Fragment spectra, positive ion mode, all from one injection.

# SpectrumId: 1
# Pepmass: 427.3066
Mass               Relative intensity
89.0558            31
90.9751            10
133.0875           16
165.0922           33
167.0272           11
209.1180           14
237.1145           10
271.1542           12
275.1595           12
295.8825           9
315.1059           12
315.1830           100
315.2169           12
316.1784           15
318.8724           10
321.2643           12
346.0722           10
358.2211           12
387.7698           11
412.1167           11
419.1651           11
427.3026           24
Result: Tentative composition C24H43O6+. This ion alone may not settle the call. Retention 8.6 min.

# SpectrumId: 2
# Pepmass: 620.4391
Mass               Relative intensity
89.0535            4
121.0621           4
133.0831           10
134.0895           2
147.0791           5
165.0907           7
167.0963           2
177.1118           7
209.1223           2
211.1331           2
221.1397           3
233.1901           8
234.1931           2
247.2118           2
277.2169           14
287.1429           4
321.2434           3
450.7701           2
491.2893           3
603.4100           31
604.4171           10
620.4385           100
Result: [M+NH4]+ of C32H58O10; best candidate, uncertain: Igepal CA, CC(C)(C)CC(C)(C)c1ccc(OCCOCCOCCOCCOCCOCCOCCOCCOCCO)cc1. Likely class: Benzene and substituted derivatives. Estimated probability 0.57. Retention 8.6 min.
Peak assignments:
- m/z 147.0791 C10H11O+
- m/z 165.0907 C10H13O2+
- m/z 177.1118 C8H17O4+
- m/z 211.1331 C12H19O3+
- m/z 233.1901 C16H25O+
- m/z 277.2169 C18H29O2+
- m/z 287.1429 C21H19O+
- m/z 603.4100 C32H59O10+ (NH3 lost)
- m/z 620.4385 precursor
Chance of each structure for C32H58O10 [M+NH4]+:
- Igepal CA, CC(C)(C)CC(C)(C)c1ccc(OCCOCCOCCOCCOCCOCCOCCOCCOCCO)cc1 0.57
- CCCCCCCCc1ccc(OCCOCCOCCOCCOCCOCCOCCOCCOCCO)cc1 0.13
- none of these 0.30

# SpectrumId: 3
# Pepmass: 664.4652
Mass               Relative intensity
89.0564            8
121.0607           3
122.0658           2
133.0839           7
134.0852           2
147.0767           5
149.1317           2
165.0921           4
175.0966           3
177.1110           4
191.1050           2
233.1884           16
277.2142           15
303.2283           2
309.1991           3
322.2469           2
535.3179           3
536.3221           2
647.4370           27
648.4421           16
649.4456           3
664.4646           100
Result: [M+NH4]+ of C34H62O11; best candidate, uncertain: Oxtoxynol-10, CC(C)(C)CC(C)(C)c1ccc(OCCOCCOCCOCCOCCOCCOCCOCCOCCOCCO)cc1. Likely class: Benzene and substituted derivatives. Estimated probability 0.57. Retention 8.6 min.
Peak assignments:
- m/z 149.1317 C11H17+
- m/z 175.0966 C8H15O4+
- m/z 177.1110 C8H17O4+
- m/z 191.1050 C12H15O2+
- m/z 233.1884 C16H25O+
- m/z 277.2142 C18H29O2+
- m/z 647.4370 C34H63O11+ (NH3 lost)
- m/z 664.4646 precursor
Chance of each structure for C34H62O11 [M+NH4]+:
- Oxtoxynol-10, CC(C)(C)CC(C)(C)c1ccc(OCCOCCOCCOCCOCCOCCOCCOCCOCCOCCO)cc1 0.57
- CCCCCCCCc1ccc(OCCOCCOCCOCCOCCOCCOCCOCCOCCOCCO)cc1 0.10
- CCCCCC(C)(C)c1ccc(OCCOCCOCCOCCOCCOCCOCCOCCOCCOCCO)cc1 0.04
- none of these 0.29

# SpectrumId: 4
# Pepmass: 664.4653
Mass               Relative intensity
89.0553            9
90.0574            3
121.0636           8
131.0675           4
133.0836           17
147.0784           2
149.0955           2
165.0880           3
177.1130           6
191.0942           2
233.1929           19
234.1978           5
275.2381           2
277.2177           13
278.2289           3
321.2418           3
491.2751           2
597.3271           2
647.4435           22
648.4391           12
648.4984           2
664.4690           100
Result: Formula: undetermined. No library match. Retention 8.6 min.

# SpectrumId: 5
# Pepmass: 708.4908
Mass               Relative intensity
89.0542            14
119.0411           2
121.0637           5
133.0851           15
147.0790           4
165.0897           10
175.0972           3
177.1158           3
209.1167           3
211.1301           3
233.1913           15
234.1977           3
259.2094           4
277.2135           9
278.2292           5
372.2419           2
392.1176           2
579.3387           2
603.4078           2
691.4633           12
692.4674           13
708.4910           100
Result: C36H70NO12+; most likely C36H66O12 as [M+NH4]+. No structure assigned. This scan alone may not settle the call. Estimated probability 0.89. Retention 8.6 min.
Peak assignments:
- m/z 121.0637 C8H9O+
- m/z 133.0851 C6H13O3+
- m/z 147.0790 C10H11O+
- m/z 165.0897 C10H13O2+
- m/z 209.1167 C12H17O3+
- m/z 277.2135 C18H29O2+
- m/z 372.2419 C27H32O+•
- m/z 579.3387 C28H51O12+ (C8H19N lost)
- m/z 603.4078 C32H59O10+ (C4H11NO2 lost)
- m/z 691.4633 C36H67O12+ (NH3 lost)
- m/z 708.4910 precursor
Chance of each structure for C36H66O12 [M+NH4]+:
- Octoxynol-11, CC(C)(C)CC(C)(C)c1ccc(OCCOCCOCCOCCOCCOCCOCCOCCOCCOCCOCCO)cc1 0.20
- CCCCCCCCc1ccc(OCCOCCOCCOCCOCCOCCOCCOCCOCCOCCOCCO)cc1 0.12
- none of these 0.68

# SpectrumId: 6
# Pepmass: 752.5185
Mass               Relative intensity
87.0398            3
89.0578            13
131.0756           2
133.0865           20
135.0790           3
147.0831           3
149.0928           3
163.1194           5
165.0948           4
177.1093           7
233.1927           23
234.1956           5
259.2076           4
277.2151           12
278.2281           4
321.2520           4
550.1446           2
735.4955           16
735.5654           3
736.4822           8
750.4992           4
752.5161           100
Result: Tentative composition C38H74NO13+. Retention 8.6 min.

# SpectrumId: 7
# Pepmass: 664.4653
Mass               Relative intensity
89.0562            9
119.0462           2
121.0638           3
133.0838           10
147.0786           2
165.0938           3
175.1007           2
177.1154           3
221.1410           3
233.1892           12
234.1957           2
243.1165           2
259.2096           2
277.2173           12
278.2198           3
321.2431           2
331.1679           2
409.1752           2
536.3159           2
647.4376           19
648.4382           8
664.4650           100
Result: [M+NH4]+ of C34H62O11; best candidate, uncertain: Oxtoxynol-10, CC(C)(C)CC(C)(C)c1ccc(OCCOCCOCCOCCOCCOCCOCCOCCOCCOCCO)cc1. Likely class: Benzene and substituted derivatives. Estimated probability 0.57. Retention 8.6 min.
Peak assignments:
- m/z 121.0638 C8H9O+
- m/z 221.1410 C13H19NO2+•
- m/z 233.1892 C16H25O+
- m/z 234.1957 C16H26O+•
- m/z 243.1165 C19H15+
- m/z 331.1679 C23H23O2+
- m/z 647.4376 C34H63O11+ (NH3 lost)
- m/z 664.4650 precursor
Chance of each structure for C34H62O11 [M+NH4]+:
- Oxtoxynol-10, CC(C)(C)CC(C)(C)c1ccc(OCCOCCOCCOCCOCCOCCOCCOCCOCCOCCO)cc1 0.57
- CCCCCCCCc1ccc(OCCOCCOCCOCCOCCOCCOCCOCCOCCOCCO)cc1 0.10
- CCCCCC(C)(C)c1ccc(OCCOCCOCCOCCOCCOCCOCCOCCOCCOCCO)cc1 0.04
- none of these 0.29

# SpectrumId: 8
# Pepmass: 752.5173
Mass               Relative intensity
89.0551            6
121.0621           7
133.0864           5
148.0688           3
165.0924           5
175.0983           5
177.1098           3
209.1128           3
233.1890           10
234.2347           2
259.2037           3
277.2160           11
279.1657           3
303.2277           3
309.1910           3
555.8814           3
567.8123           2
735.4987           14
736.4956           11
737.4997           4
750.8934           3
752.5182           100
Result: Tentative composition C38H74NO13+. Retention 8.6 min.

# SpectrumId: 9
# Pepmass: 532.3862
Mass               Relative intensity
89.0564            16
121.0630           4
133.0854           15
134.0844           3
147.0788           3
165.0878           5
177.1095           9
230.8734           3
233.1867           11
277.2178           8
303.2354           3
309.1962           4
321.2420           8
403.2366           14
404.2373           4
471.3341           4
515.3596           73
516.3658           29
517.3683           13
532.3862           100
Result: The ion is C28H54NO8+. This scan alone may not settle the call. Retention 8.7 min.

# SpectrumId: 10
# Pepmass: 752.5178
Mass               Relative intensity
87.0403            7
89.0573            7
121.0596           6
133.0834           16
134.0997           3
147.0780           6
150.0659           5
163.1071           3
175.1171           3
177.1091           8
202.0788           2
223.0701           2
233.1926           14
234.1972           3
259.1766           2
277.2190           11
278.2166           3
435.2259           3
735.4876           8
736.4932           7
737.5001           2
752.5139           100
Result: The ion is C38H74NO13+. This scan alone may not settle the call. Retention 8.7 min.

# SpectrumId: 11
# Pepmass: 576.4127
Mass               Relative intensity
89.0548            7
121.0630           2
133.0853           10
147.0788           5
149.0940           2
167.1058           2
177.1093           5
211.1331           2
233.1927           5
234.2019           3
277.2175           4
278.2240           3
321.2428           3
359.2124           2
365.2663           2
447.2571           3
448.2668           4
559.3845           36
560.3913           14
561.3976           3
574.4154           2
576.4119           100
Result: Likely Anapoe-X-114, CC(C)(C)CC(C)(C)c1ccc(OCCOCCOCCOCCOCCOCCOCCOCCO)cc1 (C30H54O9, [M+NH4]+). Likely class: Benzene and substituted derivatives. Estimated probability 0.73. Retention 8.7 min.
Peak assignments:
- m/z 133.0853 C6H13O3+ from *CCOCCOCCO
- m/z 147.0788 C10H11O+
- m/z 167.1058 C10H15O2+
- m/z 211.1331 C12H19O3+
- m/z 447.2571 C22H39O9+ from *c1ccc(OCCOCCOCCOCCOCCOCCOCCOCCO)cc1
- m/z 559.3845 C30H55O9+ (NH3 lost)
- m/z 576.4119 precursor
Chance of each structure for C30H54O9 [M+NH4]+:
- Anapoe-X-114, CC(C)(C)CC(C)(C)c1ccc(OCCOCCOCCOCCOCCOCCOCCOCCO)cc1 0.73
- CCCCCCCCc1ccc(OCCOCCOCCOCCOCCOCCOCCOCCO)cc1 0.04
- none of these 0.23

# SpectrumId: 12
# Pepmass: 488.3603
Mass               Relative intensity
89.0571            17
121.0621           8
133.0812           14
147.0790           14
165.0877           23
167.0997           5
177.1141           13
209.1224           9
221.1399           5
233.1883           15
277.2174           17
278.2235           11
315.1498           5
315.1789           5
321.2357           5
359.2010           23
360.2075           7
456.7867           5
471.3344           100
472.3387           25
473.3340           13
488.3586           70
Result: The ion is C26H50NO7+. This scan alone may not settle the call. Retention 8.7 min.

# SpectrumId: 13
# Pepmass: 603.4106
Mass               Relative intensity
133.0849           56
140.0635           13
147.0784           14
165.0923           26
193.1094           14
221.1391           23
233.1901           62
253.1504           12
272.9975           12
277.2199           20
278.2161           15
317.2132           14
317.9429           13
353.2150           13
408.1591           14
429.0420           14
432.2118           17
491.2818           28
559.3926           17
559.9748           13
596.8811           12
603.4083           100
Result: Tentative composition C32H59O10+. This scan alone may not settle the call. Retention 8.7 min.

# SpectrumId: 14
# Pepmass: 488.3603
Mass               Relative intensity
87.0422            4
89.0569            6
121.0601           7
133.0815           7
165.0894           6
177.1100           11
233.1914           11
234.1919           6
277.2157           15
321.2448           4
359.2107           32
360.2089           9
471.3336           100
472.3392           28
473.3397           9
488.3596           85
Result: The ion is C26H50NO7+. This scan alone may not settle the call. Retention 8.7 min.

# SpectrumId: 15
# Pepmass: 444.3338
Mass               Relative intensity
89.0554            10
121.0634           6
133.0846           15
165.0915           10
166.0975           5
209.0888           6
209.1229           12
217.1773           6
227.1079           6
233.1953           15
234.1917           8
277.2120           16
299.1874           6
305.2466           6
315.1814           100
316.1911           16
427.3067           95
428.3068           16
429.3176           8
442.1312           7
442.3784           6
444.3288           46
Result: Tentative composition C24H46NO6+. This scan alone may not settle the call. Retention 8.7 min.

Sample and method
Organism or sample type: Citrus sinensis
Mass spectrometer: maXis 4G
Extract: ethanol (100%)
Material: leaf
Data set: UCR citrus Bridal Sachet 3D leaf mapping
